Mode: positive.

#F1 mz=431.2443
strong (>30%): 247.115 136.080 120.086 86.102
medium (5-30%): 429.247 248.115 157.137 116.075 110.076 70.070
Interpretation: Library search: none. No formula scored well. Retention time: 205 s.

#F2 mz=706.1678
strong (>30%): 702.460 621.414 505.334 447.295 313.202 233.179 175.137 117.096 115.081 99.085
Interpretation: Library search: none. Ranked ion formulas (unconfirmed): C33H38BrFNO10+ (score 1.00, explains 53%). Retention time: 586 s.

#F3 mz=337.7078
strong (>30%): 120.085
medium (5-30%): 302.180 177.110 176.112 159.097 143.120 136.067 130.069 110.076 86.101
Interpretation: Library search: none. No formula scored well. Retention time: 218 s.

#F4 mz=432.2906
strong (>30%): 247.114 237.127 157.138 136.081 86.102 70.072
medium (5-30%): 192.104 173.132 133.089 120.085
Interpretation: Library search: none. No formula scored well. Retention time: 203 s.

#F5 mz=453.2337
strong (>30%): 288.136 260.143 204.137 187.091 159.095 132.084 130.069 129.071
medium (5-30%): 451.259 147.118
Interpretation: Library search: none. No formula scored well. Retention time: 180 s.

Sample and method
Organism: Mus musculus
MS platform: impact
Study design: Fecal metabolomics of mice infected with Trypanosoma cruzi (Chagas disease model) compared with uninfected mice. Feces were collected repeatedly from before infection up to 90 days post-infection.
Extract: 50% methanol
Time: day 3 post-infection
Latitude and longitude as deposited: 32.84 N, 117.26 W
Treatment: Trypanosoma cruzi infection (CL+Luc)
Health: Chagas disease (infected)
Method: LC-MS C18 positive ESI, maXis Impact
Material: feces
Infection phase: post
